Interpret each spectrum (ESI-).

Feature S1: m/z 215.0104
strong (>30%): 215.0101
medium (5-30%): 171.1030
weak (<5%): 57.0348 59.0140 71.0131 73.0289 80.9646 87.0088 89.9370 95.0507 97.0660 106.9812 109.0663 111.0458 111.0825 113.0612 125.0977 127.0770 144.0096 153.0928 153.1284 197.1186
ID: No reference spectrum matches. Formula: undetermined. Small ions: 111.0458 C6H7O2-, 95.0507 C6H7O-, 87.0088 C3H3O3-, 59.0140 C2H3O2-, 57.0348 C3H5O-. The spectrum may be mixed. Elutes at 736 s. Collision energy 28.

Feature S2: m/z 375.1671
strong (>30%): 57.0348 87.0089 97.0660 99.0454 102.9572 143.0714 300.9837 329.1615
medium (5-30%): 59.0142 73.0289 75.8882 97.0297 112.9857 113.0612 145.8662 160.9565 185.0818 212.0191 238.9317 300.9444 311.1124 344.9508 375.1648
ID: Ion formula probably C17H27O9-. This ion alone may not settle the call. The spectrum may be mixed. Elutes at 735 s. Collision energy 28.
Annotated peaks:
  57.0348 = C3H5O-
  59.0142 = C2H3O2-
  73.0289 = C3H5O2-
  87.0089 = C3H3O3-
  97.0297 = C5H5O2-
  97.0660 = C6H9O-
  99.0454 = C5H7O2-
  113.0612 = C6H9O2-
  143.0714 = C7H11O3-
  185.0818 = C9H13O4-
  329.1615 = C16H25O7- loss of CH2O2
  375.1648 = precursor

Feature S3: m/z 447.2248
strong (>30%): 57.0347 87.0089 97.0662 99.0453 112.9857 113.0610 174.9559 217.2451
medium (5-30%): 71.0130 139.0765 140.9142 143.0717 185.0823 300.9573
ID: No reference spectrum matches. Formula: undetermined. Small ions: 143.0717 C7H11O3-, 113.0610 C6H9O2-, 99.0453 C5H7O2-, 97.0662 C6H9O-, 87.0089 C3H3O3-, 57.0347 C3H5O-. The spectrum may be mixed. Elutes at 732 s. Collision energy 28.

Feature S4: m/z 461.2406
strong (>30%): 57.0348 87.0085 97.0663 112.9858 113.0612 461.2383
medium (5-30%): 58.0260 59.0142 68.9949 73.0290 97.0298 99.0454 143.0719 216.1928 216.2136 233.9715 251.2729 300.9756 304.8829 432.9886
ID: Ion formula probably C22H37O10-. This scan alone may not settle the call. The spectrum may be mixed. Elutes at 738 s. Collision energy 28.
Annotated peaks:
  57.0348 = C3H5O-
  59.0142 = C2H3O2-
  73.0290 = C3H5O2-
  87.0085 = C3H3O3-
  97.0298 = C5H5O2-
  97.0663 = C6H9O-
  99.0454 = C5H7O2-
  113.0612 = C6H9O2-
  143.0719 = C7H11O3-
  461.2383 = precursor

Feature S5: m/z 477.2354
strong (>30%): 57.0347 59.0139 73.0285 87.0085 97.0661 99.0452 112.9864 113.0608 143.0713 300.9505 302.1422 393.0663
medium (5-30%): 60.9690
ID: Ion formula probably C22H37O11-. The spectrum may be mixed. Elutes at 732 s. Collision energy 28.
Annotated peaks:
  57.0347 = C3H5O-
  59.0139 = C2H3O2-
  87.0085 = C3H3O3-
  97.0661 = C6H9O-
  99.0452 = C5H7O2-
  113.0608 = C6H9O2-
  143.0713 = C7H11O3-

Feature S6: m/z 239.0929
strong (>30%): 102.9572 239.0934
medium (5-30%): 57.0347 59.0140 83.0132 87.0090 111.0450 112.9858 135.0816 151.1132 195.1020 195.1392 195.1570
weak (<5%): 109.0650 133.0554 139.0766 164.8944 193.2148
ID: Ion formula probably C12H15O5-. Much of the strong signal is not assigned to this ion. The spectrum may be mixed. Elutes at 733 s. Collision energy 28.

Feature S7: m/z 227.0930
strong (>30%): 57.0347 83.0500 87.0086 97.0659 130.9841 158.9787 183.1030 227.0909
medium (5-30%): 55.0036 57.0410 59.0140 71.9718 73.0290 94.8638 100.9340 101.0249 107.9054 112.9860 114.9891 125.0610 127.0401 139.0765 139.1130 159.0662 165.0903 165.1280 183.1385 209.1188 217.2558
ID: Ion formula probably C11H15O5-. The spectrum may be mixed. Elutes at 739 s. Collision energy 28.

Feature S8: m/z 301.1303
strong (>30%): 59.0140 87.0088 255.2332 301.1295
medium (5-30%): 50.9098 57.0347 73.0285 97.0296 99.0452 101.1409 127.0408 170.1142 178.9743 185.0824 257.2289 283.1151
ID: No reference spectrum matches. Formula: undetermined. Small ions: 127.0408 C6H7O3-, 99.0452 C5H7O2-, 97.0296 C5H5O2-, 87.0088 C3H3O3-, 59.0140 C2H3O2-, 57.0347 C3H5O-. The spectrum may be mixed. Elutes at 736 s. Collision energy 28.

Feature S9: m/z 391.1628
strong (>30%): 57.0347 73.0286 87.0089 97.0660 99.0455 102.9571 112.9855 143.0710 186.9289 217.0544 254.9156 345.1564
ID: Ion formula probably C17H27O10-. This ion alone may not settle the call. The spectrum may be mixed. Elutes at 738 s. Collision energy 28.

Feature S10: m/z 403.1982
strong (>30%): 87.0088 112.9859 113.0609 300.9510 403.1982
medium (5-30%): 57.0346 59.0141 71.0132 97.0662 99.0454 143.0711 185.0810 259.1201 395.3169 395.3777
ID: Ion formula probably C19H31O9-. The call may need more than this one scan. The spectrum may be mixed. Elutes at 734 s. Collision energy 28.
Annotated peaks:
  57.0346 = C3H5O-
  59.0141 = C2H3O2-
  71.0132 = C3H3O2-
  87.0088 = C3H3O3-
  97.0662 = C6H9O-
  99.0454 = C5H7O2-
  113.0609 = C6H9O2-
  143.0711 = C7H11O3-
  259.1201 = C12H19O6-
  403.1982 = precursor

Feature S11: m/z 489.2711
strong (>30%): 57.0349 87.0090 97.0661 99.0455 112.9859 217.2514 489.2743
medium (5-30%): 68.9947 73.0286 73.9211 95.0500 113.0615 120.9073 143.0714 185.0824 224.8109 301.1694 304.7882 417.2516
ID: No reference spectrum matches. Formula: undetermined. Small ions: 143.0714 C7H11O3-, 113.0615 C6H9O2-, 99.0455 C5H7O2-, 97.0661 C6H9O-, 87.0090 C3H3O3-, 57.0349 C3H5O-. The spectrum may be mixed. Elutes at 733 s. Collision energy 28.

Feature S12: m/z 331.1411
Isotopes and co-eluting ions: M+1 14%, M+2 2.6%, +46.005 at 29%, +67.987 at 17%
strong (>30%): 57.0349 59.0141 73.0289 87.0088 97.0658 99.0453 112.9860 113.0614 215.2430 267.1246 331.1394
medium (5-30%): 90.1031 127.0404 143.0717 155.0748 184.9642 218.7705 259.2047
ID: The ion is C15H23O8-. This scan alone may not settle the call. Elutes at 738 s. Collision energy 28.
Annotated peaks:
  57.0349 = C3H5O-
  59.0141 = C2H3O2-
  73.0289 = C3H5O2-
  87.0088 = C3H3O3-
  97.0658 = C6H9O-
  99.0453 = C5H7O2-
  113.0614 = C6H9O2-
  127.0404 = C6H7O3-
  143.0717 = C7H11O3-
  267.1246 = C14H19O5- loss of CH2O2 + H2O
  331.1394 = precursor

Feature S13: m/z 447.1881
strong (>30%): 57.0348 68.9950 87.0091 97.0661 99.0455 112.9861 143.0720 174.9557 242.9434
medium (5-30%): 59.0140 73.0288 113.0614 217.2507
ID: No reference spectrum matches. Formula: undetermined. Small ions: 143.0720 C7H11O3-, 113.0614 C6H9O2-, 99.0455 C5H7O2-, 97.0661 C6H9O-, 87.0091 C3H3O3-, 59.0140 C2H3O2-, 57.0348 C3H5O-. The spectrum may be mixed. Elutes at 737 s. Collision energy 28.

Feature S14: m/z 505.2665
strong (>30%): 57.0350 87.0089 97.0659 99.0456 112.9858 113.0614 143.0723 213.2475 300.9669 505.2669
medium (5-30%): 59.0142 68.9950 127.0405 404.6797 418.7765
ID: Ion formula probably C24H41O11-. The spectrum may be mixed. Elutes at 733 s. Collision energy 28.
Annotated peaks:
  57.0350 = C3H5O-
  59.0142 = C2H3O2-
  87.0089 = C3H3O3-
  97.0659 = C6H9O-
  99.0456 = C5H7O2-
  113.0614 = C6H9O2-
  127.0405 = C6H7O3-
  143.0723 = C7H11O3-
  505.2669 = precursor

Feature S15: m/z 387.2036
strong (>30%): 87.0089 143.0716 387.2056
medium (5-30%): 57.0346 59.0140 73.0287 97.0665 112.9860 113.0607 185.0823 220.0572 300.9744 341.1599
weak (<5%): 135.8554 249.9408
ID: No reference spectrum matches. Formula: undetermined. Small ions: 143.0716 C7H11O3-, 113.0607 C6H9O2-, 97.0665 C6H9O-, 87.0089 C3H3O3-, 59.0140 C2H3O2-, 57.0346 C3H5O-. The spectrum may be mixed. Elutes at 738 s. Collision energy 28.

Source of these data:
Source: Mus musculus
MS platform: Thermo Q Exactive HF hybrid Orbitrap
Sample: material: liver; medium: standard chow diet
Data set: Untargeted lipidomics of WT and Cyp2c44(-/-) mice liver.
